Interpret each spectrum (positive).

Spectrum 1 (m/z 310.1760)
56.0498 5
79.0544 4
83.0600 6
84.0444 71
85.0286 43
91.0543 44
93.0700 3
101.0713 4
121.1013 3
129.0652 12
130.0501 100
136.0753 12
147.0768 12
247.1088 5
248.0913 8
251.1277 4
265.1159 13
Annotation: Fragments with one fitting formula: 147.0768 C5H11N2O3+, 136.0753 C8H10NO+, 130.0501 C5H8NO3+, 91.0543 C7H7+, 85.0286 C4H5O2+, 84.0444 C4H6NO+, 83.0600 C4H7N2+, 56.0498 C3H6N+. No formula scored well. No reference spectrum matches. It comes off at 4.9 min.

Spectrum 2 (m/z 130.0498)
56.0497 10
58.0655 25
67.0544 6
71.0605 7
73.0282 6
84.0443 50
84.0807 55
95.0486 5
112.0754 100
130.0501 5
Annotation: Fragments with one fitting formula: 84.0443 C4H6NO+, 73.0282 C3H5O2+, 67.0544 C5H7+, 58.0655 C3H8N+, 56.0497 C3H6N+. No formula scored well. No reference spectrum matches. It comes off at 4.9 min.

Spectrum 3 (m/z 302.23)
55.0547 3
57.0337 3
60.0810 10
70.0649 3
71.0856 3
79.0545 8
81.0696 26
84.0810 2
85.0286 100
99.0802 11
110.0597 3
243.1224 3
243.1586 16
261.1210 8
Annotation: Fragments with one fitting formula: 99.0802 C6H11O+, 85.0286 C4H5O2+, 81.0696 C6H9+, 79.0545 C6H7+, 60.0810 C3H10N+. No formula scored well. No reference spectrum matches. It comes off at 4.8 min.

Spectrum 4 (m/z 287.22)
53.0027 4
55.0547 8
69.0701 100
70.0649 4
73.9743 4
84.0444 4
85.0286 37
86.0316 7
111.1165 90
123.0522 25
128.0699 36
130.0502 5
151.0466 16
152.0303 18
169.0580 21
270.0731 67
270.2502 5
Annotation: Fragments with one fitting formula: 111.1165 C8H15+, 85.0286 C4H5O2+, 69.0701 C5H9+, 55.0547 C4H7+. No formula scored well. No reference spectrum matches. It comes off at 4.9 min.

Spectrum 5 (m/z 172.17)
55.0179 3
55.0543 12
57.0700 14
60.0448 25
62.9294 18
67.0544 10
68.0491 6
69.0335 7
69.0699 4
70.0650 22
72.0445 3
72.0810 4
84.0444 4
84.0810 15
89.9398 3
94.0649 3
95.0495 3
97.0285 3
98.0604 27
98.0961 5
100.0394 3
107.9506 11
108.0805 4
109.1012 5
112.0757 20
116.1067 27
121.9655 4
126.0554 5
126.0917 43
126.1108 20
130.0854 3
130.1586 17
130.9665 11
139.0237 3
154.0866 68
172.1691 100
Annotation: Fragments with one fitting formula: 130.1586 C8H20N+, 116.1067 C6H14NO+, 98.0961 C6H12N+, 84.0810 C5H10N+, 72.0810 C4H10N+, 70.0650 C4H8N+, 69.0699 C5H9+, 60.0448 C2H6NO+, 57.0700 C4H9+, 55.0543 C4H7+. No formula scored well. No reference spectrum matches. It comes off at 4.8 min.

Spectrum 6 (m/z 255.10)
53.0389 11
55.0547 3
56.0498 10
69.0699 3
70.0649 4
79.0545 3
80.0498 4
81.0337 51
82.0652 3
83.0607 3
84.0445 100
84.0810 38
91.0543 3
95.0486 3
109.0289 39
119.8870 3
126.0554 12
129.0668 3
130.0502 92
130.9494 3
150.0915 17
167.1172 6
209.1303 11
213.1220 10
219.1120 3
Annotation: Fragments with one fitting formula: 150.0915 C9H12NO+, 84.0810 C5H10N+, 84.0445 C4H6NO+, 81.0337 C5H5O+, 56.0498 C3H6N+, 53.0389 C4H5+. No formula scored well. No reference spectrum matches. It comes off at 4.9 min.

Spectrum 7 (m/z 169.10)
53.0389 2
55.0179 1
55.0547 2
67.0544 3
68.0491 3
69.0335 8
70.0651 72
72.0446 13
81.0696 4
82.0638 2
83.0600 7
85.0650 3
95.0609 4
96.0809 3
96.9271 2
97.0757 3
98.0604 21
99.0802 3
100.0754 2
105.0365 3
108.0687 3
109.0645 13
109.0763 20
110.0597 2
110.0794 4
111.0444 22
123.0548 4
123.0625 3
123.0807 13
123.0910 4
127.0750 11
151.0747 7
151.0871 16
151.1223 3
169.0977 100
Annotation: Fragments with one fitting formula: 81.0696 C6H9+. No formula scored well. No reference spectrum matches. It comes off at 4.9 min.

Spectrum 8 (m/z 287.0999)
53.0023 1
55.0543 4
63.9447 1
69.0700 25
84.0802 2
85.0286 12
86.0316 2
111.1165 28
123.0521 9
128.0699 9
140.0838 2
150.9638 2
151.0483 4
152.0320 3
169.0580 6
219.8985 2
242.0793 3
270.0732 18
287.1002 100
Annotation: Fragments with one fitting formula: 85.0286 C4H5O2+, 69.0700 C5H9+, 55.0543 C4H7+. No formula scored well. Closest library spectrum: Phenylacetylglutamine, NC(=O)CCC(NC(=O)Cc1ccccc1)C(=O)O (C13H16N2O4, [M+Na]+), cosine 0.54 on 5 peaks; too weak to name it. It comes off at 4.9 min.

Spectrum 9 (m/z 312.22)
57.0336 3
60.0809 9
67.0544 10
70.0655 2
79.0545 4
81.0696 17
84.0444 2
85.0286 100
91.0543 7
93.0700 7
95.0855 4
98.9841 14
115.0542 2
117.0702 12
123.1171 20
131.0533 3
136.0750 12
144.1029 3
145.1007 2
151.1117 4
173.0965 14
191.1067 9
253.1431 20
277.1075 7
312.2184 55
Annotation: Fragments with one fitting formula: 123.1171 C9H15+, 93.0700 C7H9+, 91.0543 C7H7+, 85.0286 C4H5O2+, 81.0696 C6H9+, 67.0544 C5H7+, 60.0809 C3H10N+. No formula scored well. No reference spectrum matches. It comes off at 4.9 min.

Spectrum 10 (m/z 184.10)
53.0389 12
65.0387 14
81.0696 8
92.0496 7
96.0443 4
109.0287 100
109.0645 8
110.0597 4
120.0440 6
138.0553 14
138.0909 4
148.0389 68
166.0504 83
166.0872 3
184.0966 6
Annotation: No formula scored well. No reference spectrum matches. It comes off at 4.9 min.

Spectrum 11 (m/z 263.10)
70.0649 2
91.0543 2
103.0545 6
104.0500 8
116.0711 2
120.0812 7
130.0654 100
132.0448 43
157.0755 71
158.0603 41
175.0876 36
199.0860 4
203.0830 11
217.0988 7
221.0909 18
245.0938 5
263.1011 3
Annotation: Fragments with one fitting formula: 120.0812 C8H10N+, 103.0545 C8H7+. No formula scored well. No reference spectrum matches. It comes off at 4.9 min.

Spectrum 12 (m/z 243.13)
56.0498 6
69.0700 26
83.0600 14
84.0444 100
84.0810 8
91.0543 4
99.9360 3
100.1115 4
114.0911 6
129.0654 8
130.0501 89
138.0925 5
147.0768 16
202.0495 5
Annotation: Fragments with one fitting formula: 147.0768 C5H11N2O3+, 114.0911 C6H12NO+, 84.0810 C5H10N+, 69.0700 C5H9+, 56.0498 C3H6N+. No formula scored well. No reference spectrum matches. It comes off at 4.9 min.

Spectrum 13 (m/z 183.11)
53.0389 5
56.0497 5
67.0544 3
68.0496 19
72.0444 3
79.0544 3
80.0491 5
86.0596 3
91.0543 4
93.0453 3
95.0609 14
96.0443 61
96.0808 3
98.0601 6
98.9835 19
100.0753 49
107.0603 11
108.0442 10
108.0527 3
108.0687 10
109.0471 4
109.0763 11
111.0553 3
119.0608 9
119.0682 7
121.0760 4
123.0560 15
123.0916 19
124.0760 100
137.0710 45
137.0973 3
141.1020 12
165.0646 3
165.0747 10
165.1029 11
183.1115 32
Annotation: Fragments with one fitting formula: 141.1020 C7H13N2O+, 137.0710 C7H9N2O+, 109.0763 C6H9N2+, 107.0603 C6H7N2+, 100.0753 C5H10NO+, 56.0497 C3H6N+. No formula scored well. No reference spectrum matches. It comes off at 4.9 min.

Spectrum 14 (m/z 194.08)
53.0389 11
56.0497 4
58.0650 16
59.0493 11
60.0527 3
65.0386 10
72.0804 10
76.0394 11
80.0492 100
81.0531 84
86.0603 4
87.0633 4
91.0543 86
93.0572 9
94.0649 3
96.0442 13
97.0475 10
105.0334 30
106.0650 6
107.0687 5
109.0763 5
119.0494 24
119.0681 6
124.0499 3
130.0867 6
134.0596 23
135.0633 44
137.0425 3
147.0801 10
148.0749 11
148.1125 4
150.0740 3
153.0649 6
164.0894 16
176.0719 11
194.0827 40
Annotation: Fragments with one fitting formula: 147.0801 C10H11O+, 134.0596 C8H8NO+, 130.0867 C6H12NO2+, 106.0650 C7H8N+, 96.0442 C5H6NO+, 91.0543 C7H7+, 80.0492 C5H6N+, 76.0394 C2H6NO2+, 72.0804 C4H10N+, 65.0386 C5H5+, 59.0493 C3H7O+, 58.0650 C3H8N+, 53.0389 C4H5+. No formula scored well. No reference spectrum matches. It comes off at 4.9 min.

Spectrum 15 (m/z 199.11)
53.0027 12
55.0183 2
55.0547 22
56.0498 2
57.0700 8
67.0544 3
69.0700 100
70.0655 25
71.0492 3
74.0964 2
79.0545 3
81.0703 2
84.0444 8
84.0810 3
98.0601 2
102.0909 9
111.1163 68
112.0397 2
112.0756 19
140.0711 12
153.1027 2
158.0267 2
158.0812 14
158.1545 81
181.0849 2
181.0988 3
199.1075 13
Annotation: Fragments with one fitting formula: 70.0655 C4H8N+, 69.0700 C5H9+, 57.0700 C4H9+, 55.0547 C4H7+. No formula scored well. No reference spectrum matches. It comes off at 4.9 min.

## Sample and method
Sample origin: Homo sapiens
Instrument: Q Exactive
Study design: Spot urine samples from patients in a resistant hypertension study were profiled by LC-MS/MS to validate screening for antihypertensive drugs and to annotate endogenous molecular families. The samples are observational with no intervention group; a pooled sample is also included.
Material: urine
Extract: chloroform/methanol/water (1:3:1)
Clinical group: resistant hypertension patients
Method: pHILIC, Q Exactive, positive mode MS/MS
Smoking: Smoker
Dataset: Urine LC-MS/MS data used for Antihypertensive Drug Screening Validation Study
Keywords: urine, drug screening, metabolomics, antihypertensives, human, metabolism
